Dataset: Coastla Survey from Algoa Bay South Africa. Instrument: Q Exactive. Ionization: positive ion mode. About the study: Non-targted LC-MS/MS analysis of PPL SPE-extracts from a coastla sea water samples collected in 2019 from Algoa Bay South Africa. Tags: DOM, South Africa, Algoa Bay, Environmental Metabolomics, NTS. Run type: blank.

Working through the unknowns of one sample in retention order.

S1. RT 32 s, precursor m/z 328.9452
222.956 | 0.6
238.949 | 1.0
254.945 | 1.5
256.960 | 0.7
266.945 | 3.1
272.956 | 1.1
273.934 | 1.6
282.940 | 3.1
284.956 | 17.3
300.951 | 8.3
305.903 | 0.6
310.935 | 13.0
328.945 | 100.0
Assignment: Reads as inorganic or metal-containing ion. Estimated probability 0.80.

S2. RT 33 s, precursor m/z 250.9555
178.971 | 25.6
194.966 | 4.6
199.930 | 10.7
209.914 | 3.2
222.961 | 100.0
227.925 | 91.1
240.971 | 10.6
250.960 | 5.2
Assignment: Reads as inorganic or metal-containing ion. Estimated probability 0.80.

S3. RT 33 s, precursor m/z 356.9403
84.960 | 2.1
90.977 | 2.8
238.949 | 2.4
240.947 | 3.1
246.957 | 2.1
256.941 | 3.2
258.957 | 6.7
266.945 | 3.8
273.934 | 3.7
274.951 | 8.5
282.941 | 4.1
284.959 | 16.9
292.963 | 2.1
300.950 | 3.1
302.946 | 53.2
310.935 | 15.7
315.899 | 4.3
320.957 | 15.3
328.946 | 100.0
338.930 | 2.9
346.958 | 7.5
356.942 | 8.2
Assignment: Reads as inorganic or metal-containing ion. Estimated probability 0.65.

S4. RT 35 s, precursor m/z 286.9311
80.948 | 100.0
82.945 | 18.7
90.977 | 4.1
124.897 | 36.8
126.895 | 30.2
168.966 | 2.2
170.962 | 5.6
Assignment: Reads as inorganic or metal-containing ion. Estimated probability 0.80.

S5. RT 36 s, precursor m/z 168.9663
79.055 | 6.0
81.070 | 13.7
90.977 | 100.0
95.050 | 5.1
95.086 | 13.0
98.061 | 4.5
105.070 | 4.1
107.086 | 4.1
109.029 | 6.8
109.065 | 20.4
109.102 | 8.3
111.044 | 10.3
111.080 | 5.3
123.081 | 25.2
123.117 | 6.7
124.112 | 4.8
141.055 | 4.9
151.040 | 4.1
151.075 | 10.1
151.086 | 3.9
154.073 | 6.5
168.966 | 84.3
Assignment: Unknown.

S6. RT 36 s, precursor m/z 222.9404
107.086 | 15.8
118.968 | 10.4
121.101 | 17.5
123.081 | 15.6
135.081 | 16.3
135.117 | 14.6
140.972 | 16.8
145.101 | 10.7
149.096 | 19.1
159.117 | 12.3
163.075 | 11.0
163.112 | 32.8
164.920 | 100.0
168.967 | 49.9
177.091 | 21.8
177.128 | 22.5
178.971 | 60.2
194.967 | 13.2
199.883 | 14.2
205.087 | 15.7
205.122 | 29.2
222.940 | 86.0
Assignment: Unassigned.

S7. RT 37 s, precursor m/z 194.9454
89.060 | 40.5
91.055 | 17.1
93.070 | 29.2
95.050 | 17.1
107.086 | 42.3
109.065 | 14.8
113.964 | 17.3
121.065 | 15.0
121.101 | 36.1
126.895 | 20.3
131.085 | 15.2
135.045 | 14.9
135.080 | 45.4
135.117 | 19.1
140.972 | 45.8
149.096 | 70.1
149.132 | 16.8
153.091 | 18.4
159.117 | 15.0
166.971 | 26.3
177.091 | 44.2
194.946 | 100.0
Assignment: Unknown.

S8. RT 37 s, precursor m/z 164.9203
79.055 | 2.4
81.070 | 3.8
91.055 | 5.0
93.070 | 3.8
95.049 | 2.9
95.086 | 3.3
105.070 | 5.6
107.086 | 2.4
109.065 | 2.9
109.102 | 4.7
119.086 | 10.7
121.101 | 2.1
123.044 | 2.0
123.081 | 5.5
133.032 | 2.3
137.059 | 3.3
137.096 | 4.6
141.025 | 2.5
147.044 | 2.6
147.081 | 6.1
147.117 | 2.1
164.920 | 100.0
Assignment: Reads as inorganic or metal-containing ion. This scan alone may not settle the call. Estimated probability 0.59.
